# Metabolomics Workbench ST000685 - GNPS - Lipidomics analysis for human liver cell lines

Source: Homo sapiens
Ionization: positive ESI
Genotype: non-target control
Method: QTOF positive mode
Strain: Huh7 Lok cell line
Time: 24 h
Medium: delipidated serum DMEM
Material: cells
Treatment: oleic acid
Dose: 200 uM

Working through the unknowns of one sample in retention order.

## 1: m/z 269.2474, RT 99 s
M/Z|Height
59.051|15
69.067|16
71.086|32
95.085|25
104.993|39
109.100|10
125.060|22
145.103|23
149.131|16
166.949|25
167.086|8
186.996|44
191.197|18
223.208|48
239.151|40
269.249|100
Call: By mass alone: 95.085 C7H11+, 71.086 C5H11+.

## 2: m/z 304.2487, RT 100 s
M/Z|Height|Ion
55.056|4|
69.070|34|C5H9+
91.055|6|
111.117|62|C8H15+
113.056|5|
121.099|2|
149.133|4|
199.168|100|C12H23O2+
212.241|4|
222.972|2|
262.980|13|
269.208|2|
273.206|2|
287.221|18|C16H31O4+ (loss of NH3)
304.251|19|
Call: Likely 2,2,4-Trimethyl-1,3-pentadienol diisobutyrate, CC(C)C(=O)OCC(C)(C)C(OC(=O)C(C)C)C(C)C (C16H30O4, [M+NH4]+). Likely class: Carboxylic acids and derivatives. Confidence 0.88.
Structure candidates for C16H30O4 [M+NH4]+, most likely first: 2,2,4-Trimethyl-1,3-pentadienol diisobutyrate, CC(C)C(=O)OCC(C)(C)C(OC(=O)C(C)C)C(C)C, p=0.88; other, p=0.12

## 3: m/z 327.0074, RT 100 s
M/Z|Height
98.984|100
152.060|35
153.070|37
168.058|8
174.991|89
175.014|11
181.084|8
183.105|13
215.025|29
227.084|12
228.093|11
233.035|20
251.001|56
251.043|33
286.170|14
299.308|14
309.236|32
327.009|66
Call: Composition C9H19Cl3O4P+; not identified further.

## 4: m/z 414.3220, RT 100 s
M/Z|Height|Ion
88.113|44|
89.058|7|
102.128|4|
121.062|10|
147.079|5|C10H11O+
165.094|7|
209.118|8|
271.152|61|C14H23O5+
293.177|20|
294.180|80|
311.190|17|
312.190|20|C17H28O5+•
354.205|21|
376.324|14|
379.323|4|
397.294|68|C23H41O5+ (loss of NH3)
397.323|10|
414.323|100|precursor
Call: Composition C23H44NO5+; not identified further. Confidence 0.98.

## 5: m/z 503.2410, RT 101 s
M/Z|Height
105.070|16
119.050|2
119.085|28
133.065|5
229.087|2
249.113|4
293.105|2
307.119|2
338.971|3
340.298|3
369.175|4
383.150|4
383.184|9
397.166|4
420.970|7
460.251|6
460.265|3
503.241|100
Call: By mass alone: 119.085 C9H11+, 105.070 C8H9+.

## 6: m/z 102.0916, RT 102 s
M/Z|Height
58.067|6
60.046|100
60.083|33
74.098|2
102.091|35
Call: Best ion formula, uncertain: C5H12NO+.

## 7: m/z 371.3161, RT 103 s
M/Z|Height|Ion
57.075|9|
59.061|22|
88.112|5|
101.058|8|
111.043|17|C6H7O2+
121.063|7|C8H9O+
129.054|100|C6H9O3+
147.066|18|C6H11O4+
187.110|10|
227.127|6|
228.131|14|
241.179|10|C14H25O3+
259.190|22|C14H27O4+
326.304|8|
336.297|6|
353.262|8|
353.320|28|
371.312|71|precursor
Call: Best ion formula, uncertain: C22H43O4+. This scan alone may not settle the call. Confidence 0.89.

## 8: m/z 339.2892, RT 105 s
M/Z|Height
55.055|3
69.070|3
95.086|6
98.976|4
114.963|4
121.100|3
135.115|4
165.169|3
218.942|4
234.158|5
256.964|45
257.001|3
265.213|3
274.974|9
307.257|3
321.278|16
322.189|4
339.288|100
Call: Best ion formula, uncertain: C21H39O3+.

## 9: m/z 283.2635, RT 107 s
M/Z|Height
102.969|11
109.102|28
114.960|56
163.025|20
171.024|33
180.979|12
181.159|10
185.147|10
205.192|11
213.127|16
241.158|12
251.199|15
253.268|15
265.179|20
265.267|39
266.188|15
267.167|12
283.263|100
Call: Best ion formula, uncertain: C18H35O2+.

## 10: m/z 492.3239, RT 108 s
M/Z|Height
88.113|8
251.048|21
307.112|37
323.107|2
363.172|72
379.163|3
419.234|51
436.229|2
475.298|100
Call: Losses from the precursor: NH3 to 475.298. By mass alone: 88.113 C5H14N+. Tentative formulas, best first: C27H46N3O3S+ (score 0.31, explains 85%); C35H42NO+ (score 0.13, explains 85%).

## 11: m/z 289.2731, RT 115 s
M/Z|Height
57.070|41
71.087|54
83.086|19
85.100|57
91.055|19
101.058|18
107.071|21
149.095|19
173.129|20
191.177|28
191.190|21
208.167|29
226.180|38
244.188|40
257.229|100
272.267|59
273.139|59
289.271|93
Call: By mass alone: 107.071 C4H11O3+, 85.100 C6H13+, 83.086 C6H11+, 57.070 C4H9+.

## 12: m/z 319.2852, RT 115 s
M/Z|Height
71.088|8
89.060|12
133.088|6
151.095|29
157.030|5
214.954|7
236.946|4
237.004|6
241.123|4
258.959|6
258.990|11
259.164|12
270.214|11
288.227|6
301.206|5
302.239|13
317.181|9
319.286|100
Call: C18H39O4+; most likely C18H38O4 as [M+H]+. No structure assigned.

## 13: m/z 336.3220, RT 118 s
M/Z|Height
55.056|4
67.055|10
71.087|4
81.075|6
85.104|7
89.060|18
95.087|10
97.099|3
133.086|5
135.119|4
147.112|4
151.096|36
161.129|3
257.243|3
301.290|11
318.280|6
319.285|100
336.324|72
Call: By mass alone: 89.060 C4H9O2+, 67.055 C5H7+.

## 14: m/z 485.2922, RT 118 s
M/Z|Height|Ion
133.100|100|C10H13+
147.081|4|
189.106|4|
424.983|4|
425.157|6|
485.290|85|precursor
Call: Likely CCCc1ccc(C2OC(C(O)CO)C3OC(c4ccc(CCC)cc4)OC(CCC)C3O2)cc1 (C29H40O6, [M+H]+). Confidence 0.70.
Structure candidates for C29H40O6 [M+H]+, most likely first: CCCc1ccc(C2OC(C(O)CO)C3OC(c4ccc(CCC)cc4)OC(CCC)C3O2)cc1, p=0.70; other, p=0.30

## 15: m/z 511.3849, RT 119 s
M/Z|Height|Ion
86.097|3|
104.107|23|C5H14NO+
105.110|6|
124.999|6|C2H6O4P+
184.073|100|C5H15NO4P+
185.075|31|
258.109|2|
328.293|5|
434.274|2|
493.347|45|
509.721|3|
Call: C25H56N2O6P+; most likely C25H52NO6P as [M+NH4]+. No structure assigned. Confidence 0.75.

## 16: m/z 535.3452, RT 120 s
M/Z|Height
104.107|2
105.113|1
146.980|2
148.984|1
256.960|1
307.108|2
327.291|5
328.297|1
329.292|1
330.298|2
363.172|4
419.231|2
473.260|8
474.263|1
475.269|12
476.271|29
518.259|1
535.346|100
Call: Losses from the precursor: C3H9N to 476.271. By mass alone: 104.107 C5H14NO+.

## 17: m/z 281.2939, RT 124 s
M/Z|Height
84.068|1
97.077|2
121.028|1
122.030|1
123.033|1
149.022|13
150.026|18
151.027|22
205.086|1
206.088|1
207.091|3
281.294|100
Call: Best ion formula, uncertain: C18H37N2+.

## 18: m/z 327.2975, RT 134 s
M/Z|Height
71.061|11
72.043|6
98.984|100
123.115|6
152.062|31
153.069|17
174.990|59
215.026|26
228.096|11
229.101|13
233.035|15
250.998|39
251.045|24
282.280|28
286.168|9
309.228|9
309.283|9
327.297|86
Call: By mass alone: 72.043 C3H6NO+, 71.061 C3H7N2+.

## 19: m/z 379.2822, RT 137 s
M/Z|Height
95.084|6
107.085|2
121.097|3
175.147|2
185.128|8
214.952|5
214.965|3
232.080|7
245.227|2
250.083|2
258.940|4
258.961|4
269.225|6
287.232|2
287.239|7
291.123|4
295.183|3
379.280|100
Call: By mass alone: 107.085 C8H11+.

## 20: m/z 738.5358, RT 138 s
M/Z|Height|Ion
133.085|2|C6H13O3+
221.138|2|C10H21O5+
289.251|1|
307.263|32|C20H35O2+
307.292|1|
351.290|1|
656.420|1|
693.189|1|
720.542|1|
721.508|8|C36H74NaO12+ (loss of NH3)
738.535|100|precursor
Call: Best ion formula, uncertain: C36H77NNaO12+. Another ion of the same compound would help confirm this. Confidence 0.85.

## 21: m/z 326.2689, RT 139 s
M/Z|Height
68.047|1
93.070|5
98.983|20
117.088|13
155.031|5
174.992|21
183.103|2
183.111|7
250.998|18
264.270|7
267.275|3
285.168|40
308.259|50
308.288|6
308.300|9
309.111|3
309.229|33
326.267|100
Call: Best ion formula, uncertain: C19H36NO3+.

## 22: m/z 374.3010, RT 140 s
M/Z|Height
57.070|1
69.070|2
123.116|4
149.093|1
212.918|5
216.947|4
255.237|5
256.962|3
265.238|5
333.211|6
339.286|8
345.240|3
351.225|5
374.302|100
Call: By mass alone: 123.116 C9H15+, 69.070 C5H9+, 57.070 C4H9+.

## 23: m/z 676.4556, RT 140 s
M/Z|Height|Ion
184.072|24|C5H15NO4P+
184.947|1|
338.111|1|
616.162|2|
674.262|1|
676.454|100|precursor
Call: C35H67NO9P+; most likely C35H66NO9P as [M+H]+. No structure assigned. This scan alone may not settle the call. Confidence 0.81.

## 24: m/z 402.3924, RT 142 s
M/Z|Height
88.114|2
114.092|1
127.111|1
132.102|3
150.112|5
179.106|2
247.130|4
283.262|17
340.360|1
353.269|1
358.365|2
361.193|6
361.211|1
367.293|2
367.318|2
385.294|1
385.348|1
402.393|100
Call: By mass alone: 150.112 C6H16NO3+, 132.102 C6H14NO2+, 114.092 C6H12NO+.

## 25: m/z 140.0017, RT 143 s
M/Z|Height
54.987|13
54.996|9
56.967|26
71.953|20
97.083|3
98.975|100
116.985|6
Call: Reads as inorganic or metal-containing ion. Confidence 0.80.
